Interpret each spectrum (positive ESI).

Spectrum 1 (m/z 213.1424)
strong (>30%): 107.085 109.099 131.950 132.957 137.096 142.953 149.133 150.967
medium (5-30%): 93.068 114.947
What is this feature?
Not annotated. Retention time: 4.6 min.

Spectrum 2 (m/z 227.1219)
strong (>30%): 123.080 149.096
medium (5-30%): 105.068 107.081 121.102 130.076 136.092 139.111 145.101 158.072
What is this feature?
Ranked ion formulas (unconfirmed): C11H19N2OS+ (score 0.12, explains 70%). By mass alone: 121.102 C9H13+. Retention time: 4.1 min.

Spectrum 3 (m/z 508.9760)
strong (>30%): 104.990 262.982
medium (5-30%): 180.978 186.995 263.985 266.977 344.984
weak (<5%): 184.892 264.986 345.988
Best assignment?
Likely inorganic or metal-containing ion. Retention time: 10.7 min.

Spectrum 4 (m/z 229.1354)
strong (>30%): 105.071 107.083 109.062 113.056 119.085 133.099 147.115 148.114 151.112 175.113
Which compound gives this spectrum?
Ranked ion formulas (unconfirmed): C11H21N2OS+ (score 0.10, explains 43%). Retention time: 3.4 min.

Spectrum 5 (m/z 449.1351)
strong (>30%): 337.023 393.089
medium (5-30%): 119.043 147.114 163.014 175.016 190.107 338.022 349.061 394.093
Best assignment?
Ranked ion formulas (unconfirmed): C21H25N2O7S+ (score 0.09, explains 93%). Retention time: 6.4 min.

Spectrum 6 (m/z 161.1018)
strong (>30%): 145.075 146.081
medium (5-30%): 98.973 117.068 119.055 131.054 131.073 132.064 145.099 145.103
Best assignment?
Neutral losses: C3H6 to 119.055. By mass alone: 132.064 C5H10NO3+. Retention time: 3.8 min.

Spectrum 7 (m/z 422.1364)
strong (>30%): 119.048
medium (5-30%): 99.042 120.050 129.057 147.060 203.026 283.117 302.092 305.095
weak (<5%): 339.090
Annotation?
Ranked ion formulas (unconfirmed): C19H24N3O6S+ (score 0.14, explains 97%). Retention time: 5.7 min.

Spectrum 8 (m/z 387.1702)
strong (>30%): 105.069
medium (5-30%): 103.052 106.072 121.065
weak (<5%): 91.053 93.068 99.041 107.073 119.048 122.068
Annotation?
Ranked ion formulas (unconfirmed): C24H23N2O3+ (score 0.15, explains 94%). Retention time: 5.8 min.

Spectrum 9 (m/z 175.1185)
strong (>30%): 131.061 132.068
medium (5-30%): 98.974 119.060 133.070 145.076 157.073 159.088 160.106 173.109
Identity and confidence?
Unknown. Retention time: 7.0 min.

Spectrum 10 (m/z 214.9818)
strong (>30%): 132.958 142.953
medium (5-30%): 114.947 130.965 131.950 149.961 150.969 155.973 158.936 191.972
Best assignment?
Likely inorganic or metal-containing ion. Retention time: 10.9 min.

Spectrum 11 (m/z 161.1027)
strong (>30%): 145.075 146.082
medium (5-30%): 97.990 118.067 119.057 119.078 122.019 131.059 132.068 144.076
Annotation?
Neutral losses: NH3 to 144.076, C3H6 to 119.057. Retention time: 7.3 min.

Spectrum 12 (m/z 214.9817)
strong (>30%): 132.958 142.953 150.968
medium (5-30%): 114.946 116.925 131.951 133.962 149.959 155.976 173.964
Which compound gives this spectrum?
Likely inorganic or metal-containing ion. Retention time: 10.9 min.

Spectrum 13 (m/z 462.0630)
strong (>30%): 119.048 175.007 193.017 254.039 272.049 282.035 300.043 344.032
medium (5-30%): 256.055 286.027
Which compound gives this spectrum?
No confident match or formula. Retention time: 4.4 min.

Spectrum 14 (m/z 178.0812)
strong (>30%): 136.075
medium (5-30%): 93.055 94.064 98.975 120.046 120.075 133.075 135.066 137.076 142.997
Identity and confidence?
Unassigned. Retention time: 3.2 min.

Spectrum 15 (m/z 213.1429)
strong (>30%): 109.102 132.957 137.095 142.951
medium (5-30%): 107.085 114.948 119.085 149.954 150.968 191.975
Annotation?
By mass alone: 109.102 C8H13+. Retention time: 4.6 min.

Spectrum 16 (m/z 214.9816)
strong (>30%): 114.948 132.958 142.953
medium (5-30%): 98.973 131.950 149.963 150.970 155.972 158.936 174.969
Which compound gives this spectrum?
Likely inorganic or metal-containing ion. Retention time: 10.9 min.

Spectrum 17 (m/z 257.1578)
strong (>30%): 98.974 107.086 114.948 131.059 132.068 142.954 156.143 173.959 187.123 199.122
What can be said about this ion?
By mass alone: 107.086 C8H11+. Retention time: 3.4 min.

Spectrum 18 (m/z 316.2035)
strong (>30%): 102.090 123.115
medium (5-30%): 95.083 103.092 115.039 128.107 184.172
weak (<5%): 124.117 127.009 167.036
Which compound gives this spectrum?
Ranked ion formulas (unconfirmed): C15H30N3O2S+ (score 0.08, explains 58%). Retention time: 2.4 min.

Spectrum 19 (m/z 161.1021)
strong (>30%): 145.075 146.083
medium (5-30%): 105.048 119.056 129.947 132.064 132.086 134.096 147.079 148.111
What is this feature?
Neutral losses: C3H6 to 119.056. By mass alone: 132.064 C5H10NO3+. Retention time: 9.2 min.

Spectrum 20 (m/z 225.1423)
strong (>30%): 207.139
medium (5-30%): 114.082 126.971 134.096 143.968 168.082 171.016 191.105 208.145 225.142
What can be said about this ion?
Not annotated. Retention time: 6.7 min.

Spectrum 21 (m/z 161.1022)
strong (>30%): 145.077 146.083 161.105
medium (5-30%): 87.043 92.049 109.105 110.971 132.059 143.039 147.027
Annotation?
By mass alone: 87.043 C4H7O2+. Retention time: 3.6 min.

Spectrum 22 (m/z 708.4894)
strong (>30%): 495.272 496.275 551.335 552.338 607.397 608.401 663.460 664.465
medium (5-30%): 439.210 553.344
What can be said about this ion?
Ranked ion formulas (unconfirmed): C36H70NO12+ (score 0.11, explains 97%). Retention time: 10.5 min.

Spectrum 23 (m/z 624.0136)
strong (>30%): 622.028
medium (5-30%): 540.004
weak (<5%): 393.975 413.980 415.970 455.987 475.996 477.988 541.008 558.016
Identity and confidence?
Likely inorganic or metal-containing ion. This scan alone may not settle the call. Retention time: 2.6 min.

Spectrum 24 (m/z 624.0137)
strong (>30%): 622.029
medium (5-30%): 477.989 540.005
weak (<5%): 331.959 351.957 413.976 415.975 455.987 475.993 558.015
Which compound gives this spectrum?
Likely inorganic or metal-containing ion. This scan alone may not settle the call. Retention time: 2.4 min.

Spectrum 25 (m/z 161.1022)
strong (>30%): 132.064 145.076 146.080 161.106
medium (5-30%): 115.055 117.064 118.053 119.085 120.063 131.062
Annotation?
By mass alone: 132.064 C5H10NO3+, 117.064 C4H9N2O2+. Retention time: 3.9 min.

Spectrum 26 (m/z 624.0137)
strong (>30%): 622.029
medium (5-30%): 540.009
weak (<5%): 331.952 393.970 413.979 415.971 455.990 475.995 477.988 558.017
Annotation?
Likely inorganic or metal-containing ion. This scan alone may not settle the call. Retention time: 2.4 min.

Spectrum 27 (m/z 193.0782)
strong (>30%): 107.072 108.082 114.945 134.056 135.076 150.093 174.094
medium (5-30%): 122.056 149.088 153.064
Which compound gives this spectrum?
Neutral losses: CO2 to 149.088. By mass alone: 108.082 C7H10N+. Retention time: 3.6 min.

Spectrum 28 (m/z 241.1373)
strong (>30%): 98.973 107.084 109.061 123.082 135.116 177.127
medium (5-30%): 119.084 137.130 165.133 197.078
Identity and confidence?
Unknown. Retention time: 5.3 min.

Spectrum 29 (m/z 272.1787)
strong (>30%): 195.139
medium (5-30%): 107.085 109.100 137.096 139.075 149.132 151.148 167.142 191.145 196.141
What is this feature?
Ranked ion formulas (unconfirmed): C14H27NO2P+ (score 0.09, explains 88%). Retention time: 5.5 min.

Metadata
Acquired on: impact
Extract: aerosol headspace collection
Material: sea spray aerosol
Method: injection 10 uL
Title: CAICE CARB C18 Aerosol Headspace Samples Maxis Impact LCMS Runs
